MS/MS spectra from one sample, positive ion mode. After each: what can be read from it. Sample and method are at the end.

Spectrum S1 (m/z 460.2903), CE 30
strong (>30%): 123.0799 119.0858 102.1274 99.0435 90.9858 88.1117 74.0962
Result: Best ion formula, uncertain: C23H42NO8+. A better scan would help confirm this. (p = 0.86) The spectrum may be mixed. Eluted at 29.0 min.

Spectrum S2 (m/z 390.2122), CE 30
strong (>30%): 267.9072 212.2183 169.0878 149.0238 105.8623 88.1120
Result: Best ion formula, uncertain: C18H32NO8+. A better scan would help confirm this. (p = 0.80) The spectrum may be mixed. Eluted at 29.0 min.

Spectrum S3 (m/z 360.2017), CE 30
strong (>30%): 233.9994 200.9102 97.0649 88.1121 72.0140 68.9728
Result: Best ion formula, uncertain: C17H30NO7+. A better scan would help confirm this. Some main peaks are unassigned, so the spectrum may be mixed. The spectrum may be mixed. Eluted at 29.0 min.

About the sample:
Species: Caenorhabditis elegans
MS platform: Thermo Orbitrap ID-X Tribrid
Study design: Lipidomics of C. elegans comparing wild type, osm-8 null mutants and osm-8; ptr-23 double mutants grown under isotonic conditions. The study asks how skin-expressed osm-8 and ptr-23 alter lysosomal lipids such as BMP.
Sample metadata: material: whole worms (day 1 adults); method: positive mode lipidomics, C18; medium: NGM plates with OP50, 51 mM NaCl; genotype: osm-8(dr170) ptr-23(dr180) double mutant; time: day 1 adult
Data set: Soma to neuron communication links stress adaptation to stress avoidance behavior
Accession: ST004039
